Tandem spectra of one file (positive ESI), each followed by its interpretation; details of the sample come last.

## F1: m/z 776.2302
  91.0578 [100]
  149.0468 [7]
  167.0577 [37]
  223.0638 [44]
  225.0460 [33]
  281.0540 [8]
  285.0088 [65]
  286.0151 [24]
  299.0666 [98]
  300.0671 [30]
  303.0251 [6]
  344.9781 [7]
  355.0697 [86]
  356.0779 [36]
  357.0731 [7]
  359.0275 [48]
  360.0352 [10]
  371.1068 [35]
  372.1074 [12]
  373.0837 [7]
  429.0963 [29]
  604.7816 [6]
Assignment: Reads as siloxane background ion. RT = 440 s

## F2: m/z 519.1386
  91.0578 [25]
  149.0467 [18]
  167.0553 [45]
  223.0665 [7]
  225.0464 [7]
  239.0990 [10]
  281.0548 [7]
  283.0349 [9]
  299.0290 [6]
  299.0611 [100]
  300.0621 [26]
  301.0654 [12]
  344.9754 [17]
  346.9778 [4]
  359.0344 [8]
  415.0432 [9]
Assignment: Reads as siloxane background ion. RT = 504 s

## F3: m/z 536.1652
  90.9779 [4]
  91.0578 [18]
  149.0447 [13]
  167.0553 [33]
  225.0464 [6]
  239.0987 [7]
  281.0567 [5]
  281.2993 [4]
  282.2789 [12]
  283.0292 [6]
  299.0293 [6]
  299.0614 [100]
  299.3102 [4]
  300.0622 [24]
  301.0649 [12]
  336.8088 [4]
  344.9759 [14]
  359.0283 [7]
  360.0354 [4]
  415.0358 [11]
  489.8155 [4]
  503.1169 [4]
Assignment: Reads as siloxane background ion. RT = 462 s

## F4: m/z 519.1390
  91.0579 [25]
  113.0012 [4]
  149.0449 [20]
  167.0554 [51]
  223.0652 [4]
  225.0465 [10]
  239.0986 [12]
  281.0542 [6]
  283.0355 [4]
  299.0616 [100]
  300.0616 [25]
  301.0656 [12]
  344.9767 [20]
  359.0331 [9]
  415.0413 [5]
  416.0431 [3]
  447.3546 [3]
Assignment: Reads as siloxane background ion. RT = 436 s

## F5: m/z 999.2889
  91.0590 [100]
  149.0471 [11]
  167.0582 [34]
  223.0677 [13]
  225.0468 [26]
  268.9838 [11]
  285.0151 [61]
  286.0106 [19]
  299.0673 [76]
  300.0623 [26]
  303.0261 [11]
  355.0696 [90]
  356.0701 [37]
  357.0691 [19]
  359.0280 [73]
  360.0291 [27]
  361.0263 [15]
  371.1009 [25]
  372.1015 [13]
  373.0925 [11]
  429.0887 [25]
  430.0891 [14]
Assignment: Reads as siloxane background ion. RT = 434 s

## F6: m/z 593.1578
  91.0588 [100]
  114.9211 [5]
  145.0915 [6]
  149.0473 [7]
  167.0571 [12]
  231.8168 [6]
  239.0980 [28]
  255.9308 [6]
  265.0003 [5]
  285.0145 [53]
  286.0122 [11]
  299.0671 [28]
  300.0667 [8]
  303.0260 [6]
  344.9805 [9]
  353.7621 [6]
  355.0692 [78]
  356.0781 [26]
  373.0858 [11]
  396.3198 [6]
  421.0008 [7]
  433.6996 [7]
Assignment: Reads as siloxane background ion. RT = 507 s

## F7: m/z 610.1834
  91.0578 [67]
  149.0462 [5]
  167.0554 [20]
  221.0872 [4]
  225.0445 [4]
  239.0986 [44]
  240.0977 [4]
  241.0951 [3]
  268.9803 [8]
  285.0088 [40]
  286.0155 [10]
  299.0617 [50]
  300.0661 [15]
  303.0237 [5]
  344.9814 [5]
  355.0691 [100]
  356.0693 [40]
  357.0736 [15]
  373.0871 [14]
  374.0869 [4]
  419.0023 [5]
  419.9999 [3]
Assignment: Reads as siloxane background ion. RT = 531 s

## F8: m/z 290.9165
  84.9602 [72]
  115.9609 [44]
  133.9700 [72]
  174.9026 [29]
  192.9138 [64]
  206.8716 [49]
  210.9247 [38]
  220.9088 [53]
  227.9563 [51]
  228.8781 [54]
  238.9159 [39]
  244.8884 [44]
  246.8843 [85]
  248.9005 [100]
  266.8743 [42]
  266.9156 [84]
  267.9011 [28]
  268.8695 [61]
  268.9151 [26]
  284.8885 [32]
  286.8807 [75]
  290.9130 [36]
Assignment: Reads as inorganic or metal-containing ion. RT = 476 s

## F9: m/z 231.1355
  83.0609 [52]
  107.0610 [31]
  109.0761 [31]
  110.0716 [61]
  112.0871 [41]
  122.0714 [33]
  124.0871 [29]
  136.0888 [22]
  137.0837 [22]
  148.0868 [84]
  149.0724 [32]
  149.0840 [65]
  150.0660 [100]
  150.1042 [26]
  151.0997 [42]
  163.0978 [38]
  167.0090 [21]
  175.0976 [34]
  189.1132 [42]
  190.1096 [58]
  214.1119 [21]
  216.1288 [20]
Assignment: By mass alone: 124.0871 C6H10N3+, 122.0714 C6H8N3+, 112.0871 C5H10N3+, 110.0716 C5H8N3+, 109.0761 C6H9N2+, 83.0609 C4H7N2+. RT = 461 s

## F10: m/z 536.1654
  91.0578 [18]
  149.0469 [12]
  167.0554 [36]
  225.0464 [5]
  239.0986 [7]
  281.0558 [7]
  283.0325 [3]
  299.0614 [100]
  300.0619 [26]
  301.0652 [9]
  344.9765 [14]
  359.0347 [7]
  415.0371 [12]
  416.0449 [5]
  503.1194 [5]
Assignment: Reads as siloxane background ion. RT = 508 s

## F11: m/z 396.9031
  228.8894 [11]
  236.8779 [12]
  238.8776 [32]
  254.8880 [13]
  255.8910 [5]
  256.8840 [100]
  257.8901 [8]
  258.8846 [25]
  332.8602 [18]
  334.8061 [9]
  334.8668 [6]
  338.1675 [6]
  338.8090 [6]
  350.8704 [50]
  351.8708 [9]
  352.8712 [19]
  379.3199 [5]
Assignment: Reads as inorganic or metal-containing ion. RT = 471 s

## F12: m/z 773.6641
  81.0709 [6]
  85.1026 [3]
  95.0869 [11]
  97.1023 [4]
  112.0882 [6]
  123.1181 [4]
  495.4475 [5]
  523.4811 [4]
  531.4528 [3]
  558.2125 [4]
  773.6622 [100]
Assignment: Composition C47H90NaO6+; not identified further. RT = 450 s

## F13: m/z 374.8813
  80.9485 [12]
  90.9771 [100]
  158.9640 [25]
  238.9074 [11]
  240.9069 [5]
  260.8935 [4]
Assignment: Reads as inorganic or metal-containing ion. RT = 468 s

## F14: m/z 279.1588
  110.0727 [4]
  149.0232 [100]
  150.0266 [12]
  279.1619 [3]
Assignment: Ion C16H23O4+, likely [M+H]+ of C16H22O4; structure open. RT = 461 s.
Annotated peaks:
m/z 279.1619 C16H23O4+ (precursor)
m/z 149.0232 C8H5O3+
Chance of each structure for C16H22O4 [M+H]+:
Dibutyl phthalate, CCCCOC(=O)c1ccccc1C(=O)OCCCC (30%)
Diisobutyl phthalate, CC(C)COC(=O)c1ccccc1C(=O)OCC(C)C (11%)
none of these (59%)

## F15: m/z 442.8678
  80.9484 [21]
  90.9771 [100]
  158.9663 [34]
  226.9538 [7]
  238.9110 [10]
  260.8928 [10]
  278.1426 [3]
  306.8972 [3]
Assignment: Reads as inorganic or metal-containing ion. RT = 468 s

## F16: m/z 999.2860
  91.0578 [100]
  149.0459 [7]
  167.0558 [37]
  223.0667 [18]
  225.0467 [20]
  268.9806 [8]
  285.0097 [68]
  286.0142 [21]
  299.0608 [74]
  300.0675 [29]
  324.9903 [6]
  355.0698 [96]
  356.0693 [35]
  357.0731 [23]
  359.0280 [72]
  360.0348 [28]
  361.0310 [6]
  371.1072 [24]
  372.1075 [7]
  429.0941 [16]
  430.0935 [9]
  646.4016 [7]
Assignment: Reads as siloxane background ion. RT = 462 s

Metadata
Instrument: Q Exactive
Run type: blank
Study: MS Human Habitat Group 4
Accession: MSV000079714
